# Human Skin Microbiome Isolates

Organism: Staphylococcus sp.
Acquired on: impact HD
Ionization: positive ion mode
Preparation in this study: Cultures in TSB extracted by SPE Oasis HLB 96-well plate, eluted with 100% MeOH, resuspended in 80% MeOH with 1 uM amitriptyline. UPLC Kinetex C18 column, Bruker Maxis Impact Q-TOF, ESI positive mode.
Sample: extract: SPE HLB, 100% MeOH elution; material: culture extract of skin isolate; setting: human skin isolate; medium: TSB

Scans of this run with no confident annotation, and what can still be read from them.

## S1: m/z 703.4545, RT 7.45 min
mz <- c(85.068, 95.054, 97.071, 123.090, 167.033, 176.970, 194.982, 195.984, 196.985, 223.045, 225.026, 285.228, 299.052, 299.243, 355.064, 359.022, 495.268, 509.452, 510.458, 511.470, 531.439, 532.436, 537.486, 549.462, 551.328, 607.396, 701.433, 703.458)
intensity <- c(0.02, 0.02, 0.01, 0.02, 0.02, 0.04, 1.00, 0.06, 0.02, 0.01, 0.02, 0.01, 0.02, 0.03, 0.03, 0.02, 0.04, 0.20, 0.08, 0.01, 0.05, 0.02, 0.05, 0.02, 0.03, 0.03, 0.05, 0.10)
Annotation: Ion formula probably C35H69NaO10P+.
Peaks: 537.486 = C32H66NaO4+ | 703.458 = precursor

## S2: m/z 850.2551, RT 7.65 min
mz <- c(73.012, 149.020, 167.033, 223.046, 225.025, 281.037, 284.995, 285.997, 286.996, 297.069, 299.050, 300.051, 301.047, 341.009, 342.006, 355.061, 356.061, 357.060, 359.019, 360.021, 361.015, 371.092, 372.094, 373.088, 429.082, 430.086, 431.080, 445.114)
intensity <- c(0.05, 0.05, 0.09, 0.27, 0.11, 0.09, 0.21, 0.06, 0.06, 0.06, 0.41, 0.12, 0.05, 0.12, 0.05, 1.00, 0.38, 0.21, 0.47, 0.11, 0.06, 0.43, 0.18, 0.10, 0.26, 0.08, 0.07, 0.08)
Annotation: Ion formula probably C42H44NO18+. Another ion of the same compound would help confirm this.
Peaks: 225.025 = C6H9O9+ | 356.061 = C14H14NO10+ | 357.060 = C18H13O8+ | 371.092 = C23H15O5+ | 429.082 = C21H17O10+ | 445.114 = C22H21O10+

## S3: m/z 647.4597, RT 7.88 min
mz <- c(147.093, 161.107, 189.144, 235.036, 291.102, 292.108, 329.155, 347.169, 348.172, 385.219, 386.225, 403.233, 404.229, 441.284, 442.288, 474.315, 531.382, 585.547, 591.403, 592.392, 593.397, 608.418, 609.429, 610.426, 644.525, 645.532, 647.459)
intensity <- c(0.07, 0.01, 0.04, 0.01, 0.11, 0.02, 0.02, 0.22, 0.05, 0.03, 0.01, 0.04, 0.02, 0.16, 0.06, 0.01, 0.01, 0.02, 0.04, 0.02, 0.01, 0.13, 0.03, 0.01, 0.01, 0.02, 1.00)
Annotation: Ion formula probably C42H64O3P+. This spectrum alone may not be enough to confirm it.

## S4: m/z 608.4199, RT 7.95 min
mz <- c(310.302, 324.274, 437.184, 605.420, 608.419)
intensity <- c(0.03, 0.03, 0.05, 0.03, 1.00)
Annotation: Ion formula probably C31H64NO6P2+. This scan alone may not settle the call.

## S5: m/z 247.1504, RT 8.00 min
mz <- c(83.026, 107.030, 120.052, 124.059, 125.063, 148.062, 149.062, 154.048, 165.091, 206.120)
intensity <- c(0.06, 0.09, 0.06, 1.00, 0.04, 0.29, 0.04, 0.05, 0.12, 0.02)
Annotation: Formula: undetermined. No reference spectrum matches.

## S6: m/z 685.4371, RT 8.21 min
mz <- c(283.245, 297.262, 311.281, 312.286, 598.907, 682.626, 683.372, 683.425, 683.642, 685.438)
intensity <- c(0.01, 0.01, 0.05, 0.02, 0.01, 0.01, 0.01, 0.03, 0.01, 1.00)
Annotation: Composition C42H63NaO4P+; not identified further. Another ion of the same compound would help confirm this.

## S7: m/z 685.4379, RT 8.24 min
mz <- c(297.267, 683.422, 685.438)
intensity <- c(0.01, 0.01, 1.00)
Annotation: Composition C42H63NaO4P+; not identified further. Another ion of the same compound would help confirm this.

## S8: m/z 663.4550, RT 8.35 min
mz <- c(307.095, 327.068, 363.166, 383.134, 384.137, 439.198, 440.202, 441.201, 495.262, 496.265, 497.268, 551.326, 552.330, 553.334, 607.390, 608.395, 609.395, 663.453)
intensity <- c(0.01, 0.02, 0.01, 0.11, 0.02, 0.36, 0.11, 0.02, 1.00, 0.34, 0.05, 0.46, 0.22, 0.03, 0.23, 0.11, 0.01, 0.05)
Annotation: Composition C42H64O4P+; not identified further. This scan alone may not settle the call.

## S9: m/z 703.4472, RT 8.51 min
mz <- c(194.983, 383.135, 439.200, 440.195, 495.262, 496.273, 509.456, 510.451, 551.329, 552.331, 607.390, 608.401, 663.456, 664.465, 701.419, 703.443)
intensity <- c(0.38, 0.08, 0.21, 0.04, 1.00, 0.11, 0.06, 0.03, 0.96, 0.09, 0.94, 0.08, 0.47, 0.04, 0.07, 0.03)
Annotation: Ion formula probably C42H65NaO5P+.
Peaks: 194.983 = C6H5NaO4P+ | 439.200 = C24H33NaO4P+ | 495.262 = C28H41NaO4P+ | 551.329 = C34H48O4P+ | 663.456 = C42H64O4P+ | 703.443 = precursor

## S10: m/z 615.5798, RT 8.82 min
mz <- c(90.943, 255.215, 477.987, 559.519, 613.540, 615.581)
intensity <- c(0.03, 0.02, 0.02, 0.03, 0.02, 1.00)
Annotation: Reads as inorganic or metal-containing ion.

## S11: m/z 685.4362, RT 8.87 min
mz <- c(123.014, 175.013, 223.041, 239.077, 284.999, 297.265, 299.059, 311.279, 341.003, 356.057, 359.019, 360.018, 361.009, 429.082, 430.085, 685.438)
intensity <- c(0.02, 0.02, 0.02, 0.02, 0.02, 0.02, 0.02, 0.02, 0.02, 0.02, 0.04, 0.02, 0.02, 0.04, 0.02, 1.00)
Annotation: Composition C42H63NaO4P+; not identified further. Another ion of the same compound would help confirm this.

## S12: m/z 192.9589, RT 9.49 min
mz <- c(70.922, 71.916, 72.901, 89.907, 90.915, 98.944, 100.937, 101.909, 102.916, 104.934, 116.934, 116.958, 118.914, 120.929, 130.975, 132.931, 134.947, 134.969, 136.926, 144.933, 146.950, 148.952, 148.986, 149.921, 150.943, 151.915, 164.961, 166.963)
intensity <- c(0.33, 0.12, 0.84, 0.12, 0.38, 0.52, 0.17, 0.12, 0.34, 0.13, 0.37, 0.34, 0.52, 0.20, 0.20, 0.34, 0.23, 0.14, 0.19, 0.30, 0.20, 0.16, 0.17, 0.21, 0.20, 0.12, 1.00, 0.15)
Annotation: Reads as inorganic or metal-containing ion.

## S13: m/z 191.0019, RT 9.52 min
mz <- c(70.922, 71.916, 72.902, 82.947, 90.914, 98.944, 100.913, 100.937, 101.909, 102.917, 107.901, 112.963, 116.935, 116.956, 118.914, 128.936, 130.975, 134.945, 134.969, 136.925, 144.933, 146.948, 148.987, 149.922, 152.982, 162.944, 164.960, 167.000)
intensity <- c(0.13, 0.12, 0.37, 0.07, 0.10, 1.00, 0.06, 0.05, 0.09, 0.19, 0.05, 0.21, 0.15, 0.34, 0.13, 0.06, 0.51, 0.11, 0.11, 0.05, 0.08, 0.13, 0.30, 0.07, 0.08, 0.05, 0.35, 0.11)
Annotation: Reads as inorganic or metal-containing ion.

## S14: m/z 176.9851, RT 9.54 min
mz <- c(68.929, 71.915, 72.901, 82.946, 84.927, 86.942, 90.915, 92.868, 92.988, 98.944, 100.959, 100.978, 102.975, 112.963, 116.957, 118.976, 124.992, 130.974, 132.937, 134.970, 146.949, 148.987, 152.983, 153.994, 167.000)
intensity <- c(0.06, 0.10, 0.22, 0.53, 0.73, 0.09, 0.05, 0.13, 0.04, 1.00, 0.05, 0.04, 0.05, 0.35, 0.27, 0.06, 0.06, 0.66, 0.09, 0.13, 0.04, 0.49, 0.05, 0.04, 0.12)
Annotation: Reads as inorganic or metal-containing ion.

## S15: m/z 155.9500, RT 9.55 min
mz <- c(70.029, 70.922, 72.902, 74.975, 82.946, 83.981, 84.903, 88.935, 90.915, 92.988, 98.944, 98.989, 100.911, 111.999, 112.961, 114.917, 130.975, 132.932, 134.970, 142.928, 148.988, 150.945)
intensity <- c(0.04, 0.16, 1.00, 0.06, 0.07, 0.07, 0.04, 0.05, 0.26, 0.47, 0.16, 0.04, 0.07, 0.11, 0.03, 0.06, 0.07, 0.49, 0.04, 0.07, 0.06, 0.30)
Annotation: Reads as inorganic or metal-containing ion.

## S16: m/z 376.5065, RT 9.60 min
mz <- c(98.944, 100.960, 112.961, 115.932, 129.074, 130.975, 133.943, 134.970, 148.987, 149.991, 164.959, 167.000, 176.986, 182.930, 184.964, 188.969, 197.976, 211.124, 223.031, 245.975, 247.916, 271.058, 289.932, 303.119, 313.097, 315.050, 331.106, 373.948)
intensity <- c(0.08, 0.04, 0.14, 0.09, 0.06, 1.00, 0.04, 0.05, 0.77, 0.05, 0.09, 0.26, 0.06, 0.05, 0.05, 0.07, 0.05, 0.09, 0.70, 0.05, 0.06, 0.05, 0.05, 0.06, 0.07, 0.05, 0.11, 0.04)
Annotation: Reads as inorganic or metal-containing ion. This scan alone may not settle the call.

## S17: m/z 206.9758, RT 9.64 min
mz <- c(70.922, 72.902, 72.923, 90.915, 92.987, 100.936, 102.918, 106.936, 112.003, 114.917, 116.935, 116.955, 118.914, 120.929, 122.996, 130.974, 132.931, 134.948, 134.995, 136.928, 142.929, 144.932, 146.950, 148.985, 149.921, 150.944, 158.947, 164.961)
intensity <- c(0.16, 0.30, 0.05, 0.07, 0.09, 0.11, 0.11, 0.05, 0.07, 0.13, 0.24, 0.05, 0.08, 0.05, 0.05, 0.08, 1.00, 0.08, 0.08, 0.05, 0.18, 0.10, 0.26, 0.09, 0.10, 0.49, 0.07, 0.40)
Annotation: Reads as inorganic or metal-containing ion.

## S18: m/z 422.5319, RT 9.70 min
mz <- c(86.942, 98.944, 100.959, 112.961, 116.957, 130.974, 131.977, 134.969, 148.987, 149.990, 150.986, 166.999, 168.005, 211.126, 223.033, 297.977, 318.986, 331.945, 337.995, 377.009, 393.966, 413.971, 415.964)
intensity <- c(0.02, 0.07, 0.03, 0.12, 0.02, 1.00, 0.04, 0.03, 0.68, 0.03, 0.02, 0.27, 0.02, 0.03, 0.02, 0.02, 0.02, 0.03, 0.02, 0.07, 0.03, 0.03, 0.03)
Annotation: Reads as inorganic or metal-containing ion.

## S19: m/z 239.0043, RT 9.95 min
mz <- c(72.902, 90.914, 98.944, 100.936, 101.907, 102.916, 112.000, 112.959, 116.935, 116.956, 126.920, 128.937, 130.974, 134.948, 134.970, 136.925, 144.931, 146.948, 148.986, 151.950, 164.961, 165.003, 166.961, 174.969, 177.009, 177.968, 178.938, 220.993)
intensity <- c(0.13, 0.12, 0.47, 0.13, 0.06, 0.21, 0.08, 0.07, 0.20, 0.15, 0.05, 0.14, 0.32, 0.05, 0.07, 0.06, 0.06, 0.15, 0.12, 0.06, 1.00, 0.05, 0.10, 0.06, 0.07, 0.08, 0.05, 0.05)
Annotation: Reads as inorganic or metal-containing ion.
